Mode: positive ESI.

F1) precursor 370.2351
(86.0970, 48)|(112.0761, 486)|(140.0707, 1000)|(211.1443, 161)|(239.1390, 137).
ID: Ion formula probably C18H32N3O5+. A better scan would help confirm this. Eluted at 3.9 min.
Fragment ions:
m/z 86.0970 C5H12N+
m/z 112.0761 C6H10NO+
m/z 140.0707 C7H10NO2+
m/z 211.1443 C11H19N2O2+
m/z 239.1390 C12H19N2O3+

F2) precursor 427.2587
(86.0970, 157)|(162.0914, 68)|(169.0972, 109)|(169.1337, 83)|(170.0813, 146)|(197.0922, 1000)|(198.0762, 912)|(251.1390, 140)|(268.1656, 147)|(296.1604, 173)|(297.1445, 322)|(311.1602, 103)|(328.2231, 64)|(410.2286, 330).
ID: Fragments with one fitting formula: 86.0970 C5H12N+. Eluted at 3.9 min.

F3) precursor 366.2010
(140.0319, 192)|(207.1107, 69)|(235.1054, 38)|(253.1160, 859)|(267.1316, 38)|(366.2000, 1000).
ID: Ion C16H29N3NaO5+, likely [M+Na]+ of C16H29N3O5; structure open. Eluted at 4.0 min.
Fragment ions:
m/z 140.0319 C4H7NNaO3+
m/z 207.1107 C9H16N2NaO2+
m/z 235.1054 C10H16N2NaO3+
m/z 253.1160 C10H18N2NaO4+
m/z 267.1316 C11H20N2NaO4+ (loss of C5H9NO)
m/z 366.2000 C16H29N3NaO5+ (precursor)

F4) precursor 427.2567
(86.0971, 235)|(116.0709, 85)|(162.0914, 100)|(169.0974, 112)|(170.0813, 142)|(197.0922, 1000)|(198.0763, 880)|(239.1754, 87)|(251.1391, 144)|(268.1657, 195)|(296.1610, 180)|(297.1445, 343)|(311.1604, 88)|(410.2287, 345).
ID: Ion formula probably C20H35N4O6+. This spectrum alone may not be enough to confirm it. Eluted at 4.0 min.
Fragment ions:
m/z 86.0971 C5H12N+
m/z 116.0709 C5H10NO2+
m/z 162.0914 C10H12NO+
m/z 169.0974 C8H13N2O2+
m/z 170.0813 C8H12NO3+
m/z 197.0922 C9H13N2O3+
m/z 198.0763 C9H12NO4+
m/z 239.1754 C13H23N2O2+
m/z 251.1391 C13H19N2O3+
m/z 268.1657 C13H22N3O3+
m/z 296.1610 C14H22N3O4+
m/z 297.1445 C14H21N2O5+
m/z 311.1604 C15H23N2O5+
m/z 410.2287 C20H32N3O6+ (loss of NH3)

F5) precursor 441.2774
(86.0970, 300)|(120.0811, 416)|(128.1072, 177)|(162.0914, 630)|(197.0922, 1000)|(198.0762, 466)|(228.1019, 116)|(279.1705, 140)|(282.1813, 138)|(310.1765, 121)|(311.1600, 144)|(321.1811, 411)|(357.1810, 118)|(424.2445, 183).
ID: Fragments with one fitting formula: 128.1072 C7H14NO+, 120.0811 C8H10N+, 86.0970 C5H12N+. Eluted at 4.0 min.

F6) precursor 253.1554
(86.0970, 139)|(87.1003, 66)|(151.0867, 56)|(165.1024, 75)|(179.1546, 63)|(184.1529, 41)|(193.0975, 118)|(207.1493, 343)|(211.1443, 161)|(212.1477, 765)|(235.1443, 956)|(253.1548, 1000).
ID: Ion C13H21N2O3+, likely [M+H]+ of C13H20N2O3; structure open. Eluted at 4.0 min.
Fragment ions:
m/z 86.0970 C5H12N+
m/z 151.0867 C8H11N2O+
m/z 165.1024 C9H13N2O+ (loss of C4H8O2)
m/z 179.1546 C11H19N2+ (loss of C2H2O3)
m/z 193.0975 C10H13N2O2+ (loss of C3H8O)
m/z 207.1493 C12H19N2O+ (loss of CH2O2)
m/z 211.1443 C11H19N2O2+ (loss of C2H2O)
m/z 235.1443 C13H19N2O2+ (loss of H2O)
m/z 253.1548 C13H21N2O3+ (precursor)

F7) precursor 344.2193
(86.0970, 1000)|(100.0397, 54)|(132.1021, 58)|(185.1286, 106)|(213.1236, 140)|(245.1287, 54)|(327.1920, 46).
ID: Ion C16H30N3O5+, likely [M+H]+ of C16H29N3O5; structure open. Class: Carboxylic acids and derivatives. Eluted at 4.0 min.
Fragment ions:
m/z 86.0970 C5H12N+
m/z 100.0397 C4H6NO2+
m/z 132.1021 C6H14NO2+
m/z 185.1286 C9H17N2O2+
m/z 213.1236 C10H17N2O3+
m/z 245.1287 C14H17N2O2+ (loss of C2H13NO3)
m/z 327.1920 C16H27N2O5+ (loss of NH3)

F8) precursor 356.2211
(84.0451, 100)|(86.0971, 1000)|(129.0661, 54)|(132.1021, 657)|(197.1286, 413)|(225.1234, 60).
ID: Fragments with one fitting formula: 132.1021 C6H14NO2+, 129.0661 C5H9N2O2+, 86.0971 C5H12N+, 84.0451 C4H6NO+. Eluted at 4.0 min.

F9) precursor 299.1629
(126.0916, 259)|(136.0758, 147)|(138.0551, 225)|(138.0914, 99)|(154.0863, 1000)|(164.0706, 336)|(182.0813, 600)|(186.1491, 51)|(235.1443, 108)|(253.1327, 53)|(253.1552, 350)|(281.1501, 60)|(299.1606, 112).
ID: Fragments with one fitting formula: 138.0914 C8H12NO+, 136.0758 C8H10NO+, 126.0916 C7H12NO+. Eluted at 4.1 min.

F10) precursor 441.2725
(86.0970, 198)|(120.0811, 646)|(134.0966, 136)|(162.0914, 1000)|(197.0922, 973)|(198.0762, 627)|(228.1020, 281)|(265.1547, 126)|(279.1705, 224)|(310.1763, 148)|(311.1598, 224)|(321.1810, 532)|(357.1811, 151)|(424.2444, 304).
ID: Ion formula probably C21H37N4O6+. A better scan would help confirm this. Eluted at 4.1 min.
Fragment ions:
m/z 86.0970 C5H12N+
m/z 120.0811 C8H10N+
m/z 134.0966 C9H12N+
m/z 162.0914 C10H12NO+
m/z 197.0922 C9H13N2O3+
m/z 198.0762 C9H12NO4+
m/z 228.1020 C14H14NO2+
m/z 265.1547 C14H21N2O3+
m/z 279.1705 C15H23N2O3+
m/z 310.1763 C15H24N3O4+
m/z 311.1598 C15H23N2O5+
m/z 321.1810 C17H25N2O4+
m/z 424.2444 C21H34N3O6+ (loss of NH3)

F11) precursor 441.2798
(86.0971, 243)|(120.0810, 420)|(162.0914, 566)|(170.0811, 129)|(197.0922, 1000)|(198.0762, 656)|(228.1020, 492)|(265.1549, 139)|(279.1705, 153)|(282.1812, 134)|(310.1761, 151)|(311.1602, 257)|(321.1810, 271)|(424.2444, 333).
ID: Fragments with one fitting formula: 120.0810 C8H10N+, 86.0971 C5H12N+. Eluted at 4.1 min.

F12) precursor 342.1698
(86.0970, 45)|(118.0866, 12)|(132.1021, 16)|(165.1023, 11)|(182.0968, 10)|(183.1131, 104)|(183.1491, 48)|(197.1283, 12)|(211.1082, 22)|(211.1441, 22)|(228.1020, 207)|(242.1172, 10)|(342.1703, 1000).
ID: Fragments with one fitting formula: 132.1021 C6H14NO2+, 118.0866 C5H12NO2+, 86.0970 C5H12N+. Eluted at 4.1 min.

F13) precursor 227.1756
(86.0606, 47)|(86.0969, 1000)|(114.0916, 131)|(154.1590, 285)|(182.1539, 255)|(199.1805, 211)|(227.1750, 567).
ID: Tentatively Cyclo(L-leucyl-leucyl), CC(C)CC1NC(=O)C(CC(C)C)NC1=O or a related isomer (C12H22N2O2, [M+H]+). Class: Carboxylic acids and derivatives. Eluted at 4.1 min.
Fragment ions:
m/z 86.0606 C4H8NO+
m/z 86.0969 C5H12N+
m/z 114.0916 C6H12NO+
m/z 154.1590 C10H20N+ (loss of C2H3NO2)
m/z 182.1539 C11H20NO+ (loss of CH3NO)
m/z 199.1805 C11H23N2O+ (loss of CO)
m/z 227.1750 C12H23N2O2+ (precursor)
Candidates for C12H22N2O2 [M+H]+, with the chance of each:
49% Cyclo(L-leucyl-leucyl), CC(C)CC1NC(=O)C(CC(C)C)NC1=O
4% Cyclo-(Leu-Ile), CCC(C)C1N=C(O)C(CC(C)C)N=C1O
47% not listed

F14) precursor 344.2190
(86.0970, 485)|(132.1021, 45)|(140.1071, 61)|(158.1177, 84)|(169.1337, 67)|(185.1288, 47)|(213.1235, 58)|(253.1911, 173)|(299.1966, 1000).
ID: Ion C16H30N3O5+, likely [M+H]+ of C16H29N3O5; structure open. Class: Carboxylic acids and derivatives. A better scan would help confirm this. Eluted at 4.2 min.
Fragment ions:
m/z 86.0970 C5H12N+
m/z 132.1021 C6H14NO2+
m/z 140.1071 C8H14NO+
m/z 158.1177 C8H16NO2+
m/z 169.1337 C9H17N2O+
m/z 185.1288 C9H17N2O2+
m/z 213.1235 C10H17N2O3+
m/z 253.1911 C14H25N2O2+ (loss of C2H5NO3)
m/z 299.1966 C15H27N2O4+ (loss of CH3NO)

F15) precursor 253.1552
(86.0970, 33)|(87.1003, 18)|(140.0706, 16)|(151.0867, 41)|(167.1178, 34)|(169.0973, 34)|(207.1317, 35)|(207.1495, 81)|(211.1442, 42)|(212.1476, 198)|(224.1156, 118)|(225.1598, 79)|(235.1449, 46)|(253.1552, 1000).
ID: Ion formula probably C13H21N2O3+. Eluted at 4.2 min.
Fragment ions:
m/z 86.0970 C5H12N+
m/z 140.0706 C7H10NO2+
m/z 151.0867 C8H11N2O+
m/z 167.1178 C9H15N2O+ (loss of C4H6O2)
m/z 169.0973 C8H13N2O2+ (loss of C5H8O)
m/z 207.1495 C12H19N2O+ (loss of CH2O2)
m/z 211.1442 C11H19N2O2+ (loss of C2H2O)
m/z 224.1156 C11H16N2O3+•
m/z 225.1598 C12H21N2O2+ (loss of CO)
m/z 235.1449 C13H19N2O2+ (loss of H2O)
m/z 253.1552 C13H21N2O3+ (precursor)

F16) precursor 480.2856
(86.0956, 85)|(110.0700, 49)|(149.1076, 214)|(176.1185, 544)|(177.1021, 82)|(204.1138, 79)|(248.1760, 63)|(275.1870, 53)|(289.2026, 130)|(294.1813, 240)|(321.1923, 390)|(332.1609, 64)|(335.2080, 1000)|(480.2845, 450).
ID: Ion formula probably C23H38N5O6+. Eluted at 4.2 min.
Fragment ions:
m/z 149.1076 C9H13N2+
m/z 176.1185 C10H14N3+
m/z 177.1021 C10H13N2O+
m/z 204.1138 C11H14N3O+
m/z 248.1760 C14H22N3O+
m/z 294.1813 C15H24N3O3+
m/z 321.1923 C16H25N4O3+
m/z 332.1609 C17H22N3O4+
m/z 335.2080 C17H27N4O3+
m/z 480.2845 C23H38N5O6+ (precursor)

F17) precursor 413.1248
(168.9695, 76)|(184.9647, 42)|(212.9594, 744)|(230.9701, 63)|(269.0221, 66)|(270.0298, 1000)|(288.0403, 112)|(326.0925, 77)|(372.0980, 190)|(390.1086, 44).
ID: Unknown. Eluted at 4.2 min.

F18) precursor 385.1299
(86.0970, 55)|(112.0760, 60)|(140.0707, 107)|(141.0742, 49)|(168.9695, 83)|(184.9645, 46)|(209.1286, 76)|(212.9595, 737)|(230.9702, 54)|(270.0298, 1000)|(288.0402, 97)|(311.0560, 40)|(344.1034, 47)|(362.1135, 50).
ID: Fragments with one fitting formula: 140.0707 C7H10NO2+, 112.0760 C6H10NO+, 86.0970 C5H12N+. Eluted at 4.2 min.

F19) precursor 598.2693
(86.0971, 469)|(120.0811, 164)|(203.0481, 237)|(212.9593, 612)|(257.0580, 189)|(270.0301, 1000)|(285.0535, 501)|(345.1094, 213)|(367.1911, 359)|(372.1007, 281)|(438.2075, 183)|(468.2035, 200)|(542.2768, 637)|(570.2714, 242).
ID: Fragments with one fitting formula: 120.0811 C8H10N+, 86.0971 C5H12N+. Eluted at 4.2 min.

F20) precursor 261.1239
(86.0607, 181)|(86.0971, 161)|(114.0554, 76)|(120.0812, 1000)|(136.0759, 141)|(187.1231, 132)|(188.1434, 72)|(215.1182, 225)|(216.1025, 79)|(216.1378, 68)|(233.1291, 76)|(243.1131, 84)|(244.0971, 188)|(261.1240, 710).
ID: Likely cyclo(-L-Phe-D-6-Hyp), O=C1C(Cc2ccccc2)N=C(O)C2(O)CCCN12 or a close isomer (C14H16N2O3, [M+H]+). Class: Carboxylic acids and derivatives. Eluted at 4.2 min.
Fragment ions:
m/z 86.0607 C4H8NO+
m/z 86.0971 C5H12N+
m/z 114.0554 C5H8NO2+
m/z 120.0812 C8H10N+
m/z 136.0759 C8H10NO+
m/z 187.1231 C12H15N2+ (loss of C2H2O3)
m/z 215.1182 C13H15N2O+ (loss of CH2O2)
m/z 216.1025 C13H14NO2+ (loss of CH3NO)
m/z 233.1291 C13H17N2O2+ (loss of CO)
m/z 243.1131 C14H15N2O2+ (loss of H2O)
m/z 244.0971 C14H14NO3+ (loss of NH3)
m/z 261.1240 C14H17N2O3+ (precursor)
Candidates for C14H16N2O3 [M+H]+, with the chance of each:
30% cyclo(Phe-4-Hyp), O=C1C(Cc2ccccc2)N=C(O)C2CC(O)CN12
22% cyclo(-L-Phe-D-6-Hyp), O=C1C(Cc2ccccc2)N=C(O)C2(O)CCCN12
8% O=C1NC(Cc2ccccc2)C(=O)N2CCC(O)C12
6% 3S-hydroxylcyclo(S-Pro-S-Phe), O=C1NC(Cc2ccccc2)C(=O)N2C(O)CCC12
34% not listed

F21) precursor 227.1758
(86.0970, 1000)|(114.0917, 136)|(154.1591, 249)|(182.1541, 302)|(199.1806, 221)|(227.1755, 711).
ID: Tentatively Cyclo(L-leucyl-leucyl), CC(C)CC1NC(=O)C(CC(C)C)NC1=O or a related isomer (C12H22N2O2, [M+H]+). Eluted at 4.2 min.
Fragment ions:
m/z 86.0970 C5H12N+
m/z 114.0917 C6H12NO+
m/z 154.1591 C10H20N+ (loss of C2H3NO2)
m/z 182.1541 C11H20NO+ (loss of CH3NO)
m/z 199.1806 C11H23N2O+ (loss of CO)
m/z 227.1755 C12H23N2O2+ (precursor)
Candidates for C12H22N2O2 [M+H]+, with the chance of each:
50% Cyclo(L-leucyl-leucyl), CC(C)CC1NC(=O)C(CC(C)C)NC1=O
4% Cyclo-(Leu-Ile), CCC(C)C1N=C(O)C(CC(C)C)N=C1O
46% not listed

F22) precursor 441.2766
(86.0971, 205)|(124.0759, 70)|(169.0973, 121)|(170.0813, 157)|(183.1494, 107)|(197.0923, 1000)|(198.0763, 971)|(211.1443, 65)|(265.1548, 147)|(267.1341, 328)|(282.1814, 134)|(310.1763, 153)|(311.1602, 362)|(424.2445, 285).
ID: Fragments with one fitting formula: 124.0759 C7H10NO+, 86.0971 C5H12N+. Eluted at 4.3 min.

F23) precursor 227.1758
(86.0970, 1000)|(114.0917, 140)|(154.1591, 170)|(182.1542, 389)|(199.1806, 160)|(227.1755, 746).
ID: Tentatively Cyclo(L-leucyl-leucyl), CC(C)CC1NC(=O)C(CC(C)C)NC1=O or a related isomer (C12H22N2O2, [M+H]+). Class: Carboxylic acids and derivatives. Eluted at 4.3 min.
Fragment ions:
m/z 86.0970 C5H12N+
m/z 114.0917 C6H12NO+
m/z 154.1591 C10H20N+ (loss of C2H3NO2)
m/z 182.1542 C11H20NO+ (loss of CH3NO)
m/z 199.1806 C11H23N2O+ (loss of CO)
m/z 227.1755 C12H23N2O2+ (precursor)
Candidates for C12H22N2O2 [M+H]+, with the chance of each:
49% Cyclo(L-leucyl-leucyl), CC(C)CC1NC(=O)C(CC(C)C)NC1=O
4% Cyclo-(Leu-Ile), CCC(C)C1N=C(O)C(CC(C)C)N=C1O
47% not listed

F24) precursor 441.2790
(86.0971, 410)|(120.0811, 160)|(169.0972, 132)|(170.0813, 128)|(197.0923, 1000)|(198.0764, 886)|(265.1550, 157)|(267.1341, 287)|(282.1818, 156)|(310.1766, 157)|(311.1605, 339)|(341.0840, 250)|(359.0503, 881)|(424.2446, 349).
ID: Fragments with one fitting formula: 170.0813 C8H12NO3+, 120.0811 C8H10N+, 86.0971 C5H12N+. Eluted at 4.3 min.

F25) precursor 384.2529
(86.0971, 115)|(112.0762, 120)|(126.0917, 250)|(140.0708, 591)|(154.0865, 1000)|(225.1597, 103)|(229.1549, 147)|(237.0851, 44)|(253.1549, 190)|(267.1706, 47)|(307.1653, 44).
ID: Formula candidates: C24H34NO3+, score 0.90. If right, neutral C24H33NO3, [M+H]+. Assuming C24H34NO3+: assigned ions: 154.0865 C8H12NO2+, 140.0708 C7H10NO2+, 126.0917 C7H12NO+, 112.0762 C6H10NO+, 86.0971 C5H12N+. Eluted at 4.4 min.

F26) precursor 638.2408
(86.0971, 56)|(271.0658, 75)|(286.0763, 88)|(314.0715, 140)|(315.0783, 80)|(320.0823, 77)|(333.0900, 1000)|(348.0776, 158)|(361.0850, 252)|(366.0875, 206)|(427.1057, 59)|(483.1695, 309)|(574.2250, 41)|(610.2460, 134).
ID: Precursor loses CO to 610.2460. Formula candidates: C25H40N3O16+, score 0.75. If right, neutral C25H39N3O16, [M+H]+. Assuming C25H40N3O16+: main product ions: 610.2460 C24H40N3O15+, 574.2250 C24H36N3O13+, 427.1057 C10H23N2O16+, 366.0875 C9H20NO14+, 315.0783 C19H11N2O3+, 286.0763 C8H16NO10+, 271.0658 C8H15O10+, 86.0971 C5H12N+. Eluted at 4.4 min.

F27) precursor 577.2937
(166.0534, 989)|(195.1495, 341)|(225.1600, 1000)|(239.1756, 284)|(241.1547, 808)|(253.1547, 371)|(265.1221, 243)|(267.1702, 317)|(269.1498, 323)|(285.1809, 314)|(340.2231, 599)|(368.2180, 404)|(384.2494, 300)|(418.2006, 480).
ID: Not annotated. Eluted at 4.4 min.

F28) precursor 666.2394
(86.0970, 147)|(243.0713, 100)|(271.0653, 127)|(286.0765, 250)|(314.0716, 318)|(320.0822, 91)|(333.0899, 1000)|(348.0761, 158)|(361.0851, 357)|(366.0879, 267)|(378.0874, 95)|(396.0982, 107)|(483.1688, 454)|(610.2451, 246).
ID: Fragments with one fitting formula: 86.0970 C5H12N+. Formula candidates: C29H41NNaO15+, score 0.15. Eluted at 4.4 min.

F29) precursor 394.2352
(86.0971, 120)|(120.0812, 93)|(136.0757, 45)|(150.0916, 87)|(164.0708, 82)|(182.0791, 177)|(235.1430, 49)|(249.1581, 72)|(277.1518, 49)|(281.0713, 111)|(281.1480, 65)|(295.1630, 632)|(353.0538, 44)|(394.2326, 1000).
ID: Fragments with one fitting formula: 150.0916 C9H12NO+, 120.0812 C8H10N+, 86.0971 C5H12N+. Eluted at 4.4 min.

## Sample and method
Mass spectrometer: Q Exactive
Medium: iron-free medium
Extract: PPL SPE, not acidified
Method: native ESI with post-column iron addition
Run type: medium control
Project: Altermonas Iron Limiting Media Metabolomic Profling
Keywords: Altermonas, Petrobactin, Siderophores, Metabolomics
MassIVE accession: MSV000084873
